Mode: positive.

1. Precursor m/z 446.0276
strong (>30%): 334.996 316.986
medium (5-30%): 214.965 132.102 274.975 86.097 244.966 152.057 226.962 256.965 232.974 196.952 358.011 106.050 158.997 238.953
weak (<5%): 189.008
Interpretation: Precursor loses C5H7NO3 to 316.986. Fragments with one fitting formula: 132.102 C6H14NO2+, 106.050 C3H8NO3+, 86.097 C5H12N+. Often a marker: 86.097 (leucine or isoleucine immonium); isomers are possible. Formula: undetermined. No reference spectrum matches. Retention time: 0.4 min.

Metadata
Sample origin: Homo sapiens
Acquired on: Q Exactive
Method: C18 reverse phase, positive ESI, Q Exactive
Treatment: bacteriophage therapy with antibiotics
Clinical group: Staphylococcus aureus device infection
Material: skin swab
Time: day 1
Extract: ethanol-water (1:1)
Title: Bacteriophage
Tags: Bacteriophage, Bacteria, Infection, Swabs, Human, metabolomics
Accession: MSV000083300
